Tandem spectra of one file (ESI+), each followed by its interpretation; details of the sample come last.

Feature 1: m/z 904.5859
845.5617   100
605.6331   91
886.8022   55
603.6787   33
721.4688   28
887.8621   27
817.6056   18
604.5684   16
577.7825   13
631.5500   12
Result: Ion formula probably C47H87NO13P+. Eluted at 35.3 min.

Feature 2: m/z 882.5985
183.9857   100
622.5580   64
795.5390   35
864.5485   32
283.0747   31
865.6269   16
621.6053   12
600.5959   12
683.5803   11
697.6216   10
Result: Ion formula probably C52H85NO8P+. A better scan would help confirm this. Eluted at 35.8 min.

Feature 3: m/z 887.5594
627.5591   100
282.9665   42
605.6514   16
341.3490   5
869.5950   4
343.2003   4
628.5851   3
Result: Probably PI 38:4, C47H83O13P, as [M+H]+. A better scan would help confirm this. (p = 0.74). Eluted at 34.3 min.

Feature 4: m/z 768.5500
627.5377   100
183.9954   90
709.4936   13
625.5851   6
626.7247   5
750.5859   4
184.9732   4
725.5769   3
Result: Composition C43H79NO8P+; not identified further. Eluted at 36.6 min.

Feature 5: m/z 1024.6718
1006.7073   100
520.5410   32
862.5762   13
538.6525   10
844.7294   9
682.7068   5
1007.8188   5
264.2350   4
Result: Ion formula probably C52H98NO18+. A better scan would help confirm this. Much of the strong signal is not assigned to this ion. Eluted at 35.0 min.

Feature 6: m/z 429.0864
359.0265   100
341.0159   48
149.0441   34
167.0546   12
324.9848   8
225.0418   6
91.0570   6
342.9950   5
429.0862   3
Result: Likely siloxane background ion. (p = 0.95). Eluted at 35.1 min.

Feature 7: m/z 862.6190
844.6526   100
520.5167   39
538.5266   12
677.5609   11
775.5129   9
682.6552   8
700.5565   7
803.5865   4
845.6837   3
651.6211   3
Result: Ion formula probably C46H88NO13+. A better scan would help confirm this. Much of the strong signal is not assigned to this ion. Eluted at 36.1 min.

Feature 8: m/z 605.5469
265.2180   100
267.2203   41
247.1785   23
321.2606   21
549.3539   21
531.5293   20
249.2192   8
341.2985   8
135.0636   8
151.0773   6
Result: Composition C39H73O4+; not identified further. A better scan would help confirm this. Eluted at 34.7 min.

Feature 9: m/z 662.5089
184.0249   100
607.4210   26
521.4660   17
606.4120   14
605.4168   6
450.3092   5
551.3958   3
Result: Ion formula probably C36H73NO7P+. A better scan would help confirm this. Eluted at 34.8 min.

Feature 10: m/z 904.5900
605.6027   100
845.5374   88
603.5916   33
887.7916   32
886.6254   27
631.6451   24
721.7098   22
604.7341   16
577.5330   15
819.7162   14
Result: Ion formula probably C47H87NO13P+. A better scan would help confirm this. Eluted at 36.3 min.

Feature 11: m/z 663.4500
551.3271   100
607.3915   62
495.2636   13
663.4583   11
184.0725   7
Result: [M+H]+ of C42H63O4P; probably Tris(2,4-di-tert-butylphenyl)phosphate, CC(C)(C)c1ccc(OP(=O)(Oc2ccc(C(C)(C)C)cc2C(C)(C)C)Oc2ccc(C(C)(C)C)cc2C(C)(C)C)c(C(C)(C)C)c1 or a near isomer. (p = 0.77). Eluted at 34.1 min.
Peaks:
m/z 495.2636 C30H40O4P+
m/z 551.3271 C34H48O4P+
m/z 663.4583 C42H64O4P+ precursor
Chance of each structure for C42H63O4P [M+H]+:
Tris(2,4-di-tert-butylphenyl)phosphate, CC(C)(C)c1ccc(OP(=O)(Oc2ccc(C(C)(C)C)cc2C(C)(C)C)Oc2ccc(C(C)(C)C)cc2C(C)(C)C)c(C(C)(C)C)c1: 38%
other: 62%

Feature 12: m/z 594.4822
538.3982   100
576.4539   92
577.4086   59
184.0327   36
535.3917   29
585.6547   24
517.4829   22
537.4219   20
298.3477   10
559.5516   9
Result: Composition C32H69NO6P+; not identified further. A better scan would help confirm this. Eluted at 36.2 min.

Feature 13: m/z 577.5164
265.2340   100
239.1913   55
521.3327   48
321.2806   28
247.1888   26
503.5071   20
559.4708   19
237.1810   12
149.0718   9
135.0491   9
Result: Composition C37H69O4+; not identified further. A better scan would help confirm this. Eluted at 36.5 min.

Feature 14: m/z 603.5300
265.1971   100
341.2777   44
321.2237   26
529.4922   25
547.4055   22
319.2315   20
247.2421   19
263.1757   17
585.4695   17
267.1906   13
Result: Composition C39H71O4+; not identified further. A better scan would help confirm this. Eluted at 35.7 min.

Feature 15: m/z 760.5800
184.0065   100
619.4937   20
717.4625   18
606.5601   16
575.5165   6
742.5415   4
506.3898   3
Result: Tentatively the lipid PC 34:1 (C42H83NO8P, [M]+). (p = 0.60). Eluted at 34.9 min.
Peaks:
m/z 575.5165 C41H67O+

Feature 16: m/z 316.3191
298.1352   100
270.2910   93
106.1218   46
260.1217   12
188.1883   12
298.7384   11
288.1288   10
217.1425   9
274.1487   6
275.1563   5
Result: Ion formula probably C19H42NO2+. Eluted at 34.8 min.

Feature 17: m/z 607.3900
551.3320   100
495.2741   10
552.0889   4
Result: Ion formula probably C38H56O4P+. A better scan would help confirm this. Eluted at 35.1 min.

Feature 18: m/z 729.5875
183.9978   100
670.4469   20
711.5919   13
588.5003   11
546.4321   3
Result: Ion formula probably C41H82N2O6P+. A better scan would help confirm this. Much of the strong signal is not assigned to this ion. Eluted at 37.8 min.

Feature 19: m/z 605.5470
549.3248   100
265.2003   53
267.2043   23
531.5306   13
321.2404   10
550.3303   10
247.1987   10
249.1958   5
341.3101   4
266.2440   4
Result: Composition C39H73O4+; not identified further. A better scan would help confirm this. Much of the strong signal is not assigned to this ion. Eluted at 37.2 min.

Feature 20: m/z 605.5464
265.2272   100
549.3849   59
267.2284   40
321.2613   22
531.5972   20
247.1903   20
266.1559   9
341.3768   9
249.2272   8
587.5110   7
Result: Composition C39H73O4+; not identified further. A better scan would help confirm this. Eluted at 38.2 min.

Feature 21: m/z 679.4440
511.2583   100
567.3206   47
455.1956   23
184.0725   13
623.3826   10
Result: Likely formula C42H63O5P ([M+H]+, ion C42H64O5P+). Likely class: Organic phosphoric acids and derivatives. (p = 0.81). Eluted at 37.1 min.
Peaks:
m/z 455.1956 C26H32O5P+
m/z 511.2583 C30H40O5P+
m/z 567.3206 C34H48O5P+
m/z 623.3826 C38H56O5P+

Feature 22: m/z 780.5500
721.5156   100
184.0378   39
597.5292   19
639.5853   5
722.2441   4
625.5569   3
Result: Probably PC 36:5, C44H78NO8P, as [M+H]+. (p = 0.74). Eluted at 37.6 min.
Peaks:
m/z 184.0378 C11H6NO2+
m/z 721.5156 C42H74O7P+

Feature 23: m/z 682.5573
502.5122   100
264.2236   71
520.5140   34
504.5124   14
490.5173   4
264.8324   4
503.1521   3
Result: Likely inorganic or metal-containing ion. (p = 0.80). Eluted at 38.5 min.

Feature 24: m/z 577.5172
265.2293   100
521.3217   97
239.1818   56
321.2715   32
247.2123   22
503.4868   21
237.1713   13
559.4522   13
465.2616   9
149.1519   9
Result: Composition C37H69O4+; not identified further. A better scan would help confirm this. Eluted at 34.3 min.

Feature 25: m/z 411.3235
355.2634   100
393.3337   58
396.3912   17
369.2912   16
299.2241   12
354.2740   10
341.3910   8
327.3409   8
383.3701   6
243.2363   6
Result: Likely formula C28H42O2 ([M+H]+, ion C28H43O2+). Eluted at 35.3 min.

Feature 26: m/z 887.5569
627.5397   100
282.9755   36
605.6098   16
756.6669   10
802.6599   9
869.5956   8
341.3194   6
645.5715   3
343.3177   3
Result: Ion formula probably C47H84O13P+. A better scan would help confirm this. Eluted at 35.5 min.

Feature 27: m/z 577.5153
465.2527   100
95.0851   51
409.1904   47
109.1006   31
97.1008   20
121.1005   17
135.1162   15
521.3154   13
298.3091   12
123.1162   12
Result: Ion formula probably C37H69O4+. Much of the strong signal is not assigned to this ion. Eluted at 35.4 min.

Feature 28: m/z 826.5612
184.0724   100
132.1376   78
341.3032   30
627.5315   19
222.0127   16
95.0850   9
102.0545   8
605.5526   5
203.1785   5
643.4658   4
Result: By mass alone: 132.1376 C7H18NO+, 102.0545 C4H8NO2+, 95.0850 C7H11+. Eluted at 34.1 min.

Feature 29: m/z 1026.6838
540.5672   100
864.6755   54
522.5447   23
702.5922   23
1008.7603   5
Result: Ion formula probably C52H100NO18+. A better scan would help confirm this. Much of the strong signal is not assigned to this ion. Eluted at 37.1 min.

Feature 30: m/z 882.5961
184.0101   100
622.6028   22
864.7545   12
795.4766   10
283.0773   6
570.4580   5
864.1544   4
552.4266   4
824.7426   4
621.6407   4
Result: Ion formula probably C52H85NO8P+. Eluted at 34.8 min.

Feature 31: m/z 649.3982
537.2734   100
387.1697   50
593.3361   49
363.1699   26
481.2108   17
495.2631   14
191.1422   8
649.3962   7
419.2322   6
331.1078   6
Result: Neutral losses: C4H8 to 593.3361. Tentative formulas, best first: C40H58O5P+ (98% of fragment height); C30H57N4O11+ (98% of fragment height). Eluted at 33.6 min.

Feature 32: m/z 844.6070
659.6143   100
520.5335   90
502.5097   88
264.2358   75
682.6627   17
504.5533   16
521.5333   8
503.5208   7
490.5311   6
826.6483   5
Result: Composition C46H86NO12+; not identified further. A better scan would help confirm this. Eluted at 36.4 min.

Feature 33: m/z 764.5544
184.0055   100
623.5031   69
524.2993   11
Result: Ion formula probably C44H79NO7P+. A better scan would help confirm this. (p = 0.82). Eluted at 37.5 min.
Peaks:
m/z 623.5031 C41H67O4+

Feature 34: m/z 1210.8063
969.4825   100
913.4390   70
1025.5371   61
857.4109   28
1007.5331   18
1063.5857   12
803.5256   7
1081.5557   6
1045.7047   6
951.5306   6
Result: Likely formula C61H109N11O12 ([M+Na]+, ion C61H109N11NaO12+). Much of the strong signal is not assigned to this ion. Eluted at 34.4 min.

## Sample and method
Organism: Homo sapiens
Mass spectrometer: LTQ Orbitrap Velos
Preparation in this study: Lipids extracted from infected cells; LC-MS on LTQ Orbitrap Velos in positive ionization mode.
Strain: 2B4
Dose: MOI 5
Method: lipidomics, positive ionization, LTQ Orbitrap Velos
Material: cells
Time: 36 h post-infection
Treatment: icSARS-CoV infection
Data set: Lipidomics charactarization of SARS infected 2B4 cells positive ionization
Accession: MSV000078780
